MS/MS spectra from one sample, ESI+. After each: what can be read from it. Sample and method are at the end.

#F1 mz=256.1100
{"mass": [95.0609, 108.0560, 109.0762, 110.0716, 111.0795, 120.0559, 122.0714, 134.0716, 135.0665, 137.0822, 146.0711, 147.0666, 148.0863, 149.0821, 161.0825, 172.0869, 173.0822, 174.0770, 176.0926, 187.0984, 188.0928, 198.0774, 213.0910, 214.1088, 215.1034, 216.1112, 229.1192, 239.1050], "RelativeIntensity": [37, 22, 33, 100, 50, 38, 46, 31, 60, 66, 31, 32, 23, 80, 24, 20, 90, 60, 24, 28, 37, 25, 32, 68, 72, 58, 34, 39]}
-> Probably not a sample metabolite as such: magnesium adduct ion, MgC18H16+. Observed at 11.2 min.

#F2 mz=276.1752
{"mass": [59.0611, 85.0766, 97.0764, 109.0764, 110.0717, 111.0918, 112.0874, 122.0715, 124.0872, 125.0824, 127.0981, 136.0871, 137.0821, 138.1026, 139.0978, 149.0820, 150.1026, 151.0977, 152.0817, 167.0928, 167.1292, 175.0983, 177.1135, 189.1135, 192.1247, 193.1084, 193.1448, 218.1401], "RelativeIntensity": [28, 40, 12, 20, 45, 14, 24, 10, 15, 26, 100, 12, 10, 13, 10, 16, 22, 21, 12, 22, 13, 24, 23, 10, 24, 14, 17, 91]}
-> Small ions: 111.0918 C6H11N2+, 97.0764 C5H9N2+, 85.0766 C4H9N2+, 59.0611 C2H7N2+. Observed at 11.3 min.

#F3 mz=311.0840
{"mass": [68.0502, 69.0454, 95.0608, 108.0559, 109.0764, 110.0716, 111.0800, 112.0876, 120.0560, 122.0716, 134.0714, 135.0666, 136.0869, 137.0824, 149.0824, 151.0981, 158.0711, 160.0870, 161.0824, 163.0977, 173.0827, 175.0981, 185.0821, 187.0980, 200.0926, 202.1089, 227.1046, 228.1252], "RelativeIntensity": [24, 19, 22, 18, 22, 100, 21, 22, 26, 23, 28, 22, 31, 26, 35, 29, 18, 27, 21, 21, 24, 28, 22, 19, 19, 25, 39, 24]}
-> Small ions: 109.0764 C6H9N2+, 95.0608 C5H7N2+, 69.0454 C3H5N2+, 68.0502 C4H6N+. Observed at 11.3 min.

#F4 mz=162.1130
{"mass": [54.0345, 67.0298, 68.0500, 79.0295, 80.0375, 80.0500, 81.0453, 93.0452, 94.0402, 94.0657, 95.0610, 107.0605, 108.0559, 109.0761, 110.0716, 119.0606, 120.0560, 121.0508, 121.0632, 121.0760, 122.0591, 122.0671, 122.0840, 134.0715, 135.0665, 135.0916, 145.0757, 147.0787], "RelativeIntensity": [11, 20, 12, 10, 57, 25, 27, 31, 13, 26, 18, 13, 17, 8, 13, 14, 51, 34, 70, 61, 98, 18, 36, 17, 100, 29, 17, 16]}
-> Ion formula C7H16NO3+; adduct and structure open. This scan alone may not settle the call. Some main peaks are unassigned, so the spectrum may be mixed. Observed at 11.3 min.

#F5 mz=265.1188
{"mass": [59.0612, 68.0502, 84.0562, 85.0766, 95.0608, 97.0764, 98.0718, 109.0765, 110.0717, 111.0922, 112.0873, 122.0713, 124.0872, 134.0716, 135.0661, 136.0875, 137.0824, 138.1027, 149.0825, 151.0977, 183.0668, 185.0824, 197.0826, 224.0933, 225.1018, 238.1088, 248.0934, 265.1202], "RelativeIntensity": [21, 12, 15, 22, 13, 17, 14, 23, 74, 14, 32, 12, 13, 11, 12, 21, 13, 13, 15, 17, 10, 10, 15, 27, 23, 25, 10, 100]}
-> Tentative composition C13H17N2O4+. This scan alone may not settle the call. Observed at 11.3 min.
Peaks: 59.0612 C2H7N2+ | 68.0502 C4H6N+ | 85.0766 C4H9N2+ | 95.0608 C5H7N2+ | 97.0764 C5H9N2+ | 109.0765 C6H9N2+ | 111.0922 C6H11N2+ | 134.0716 C9H10O+• | 135.0661 C5H11O4+ | 136.0875 C9H12O+• | 149.0825 C9H11NO+• | 183.0668 C12H9NO+• | 185.0824 C9H13O4+ | 224.0933 C11H14NO4+ | 238.1088 C12H16NO4+ | 248.0934 C13H14NO4+ | 265.1202 C13H17N2O4+ precursor

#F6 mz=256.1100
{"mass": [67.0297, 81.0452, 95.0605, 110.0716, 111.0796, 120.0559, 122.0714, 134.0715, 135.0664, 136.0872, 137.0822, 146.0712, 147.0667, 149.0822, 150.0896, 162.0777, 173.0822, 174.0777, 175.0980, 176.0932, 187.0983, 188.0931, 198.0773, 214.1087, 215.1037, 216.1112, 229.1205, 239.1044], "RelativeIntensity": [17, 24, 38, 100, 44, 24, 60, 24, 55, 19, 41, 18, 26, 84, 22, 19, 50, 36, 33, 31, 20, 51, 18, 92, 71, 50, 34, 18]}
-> Small ions: 95.0605 C5H7N2+, 81.0452 C4H5N2+, 67.0297 C3H3N2+. Observed at 11.5 min.

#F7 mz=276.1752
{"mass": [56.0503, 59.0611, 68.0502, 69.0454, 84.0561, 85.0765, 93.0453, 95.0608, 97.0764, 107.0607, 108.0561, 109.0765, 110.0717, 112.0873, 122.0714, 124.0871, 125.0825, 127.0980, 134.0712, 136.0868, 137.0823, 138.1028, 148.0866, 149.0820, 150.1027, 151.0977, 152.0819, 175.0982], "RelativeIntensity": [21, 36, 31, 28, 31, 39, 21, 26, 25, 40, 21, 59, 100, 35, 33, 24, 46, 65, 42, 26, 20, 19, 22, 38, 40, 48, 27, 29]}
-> Small ions: 97.0764 C5H9N2+, 85.0765 C4H9N2+, 69.0454 C3H5N2+, 68.0502 C4H6N+, 59.0611 C2H7N2+, 56.0503 C3H6N+. Observed at 11.7 min.

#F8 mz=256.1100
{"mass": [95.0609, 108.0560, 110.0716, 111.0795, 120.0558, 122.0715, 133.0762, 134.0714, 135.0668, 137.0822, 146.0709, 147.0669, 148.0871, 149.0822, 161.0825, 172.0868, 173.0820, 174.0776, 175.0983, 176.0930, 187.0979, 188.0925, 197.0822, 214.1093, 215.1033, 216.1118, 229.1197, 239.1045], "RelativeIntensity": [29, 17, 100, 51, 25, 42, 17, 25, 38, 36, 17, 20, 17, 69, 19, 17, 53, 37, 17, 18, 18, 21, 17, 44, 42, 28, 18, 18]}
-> Small ions: 95.0609 C5H7N2+. Observed at 11.9 min.

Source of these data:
Source given for the study: chemicals
Acquired on: Q Exactive Plus
Preparation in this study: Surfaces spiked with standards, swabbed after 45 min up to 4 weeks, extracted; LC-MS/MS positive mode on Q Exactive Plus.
Run details: setting: Floor surface; dose: 10 uM; time: 45 min; material: phenylacetyl L-glutamine
Data set: Swabbing Project Massive Documents data
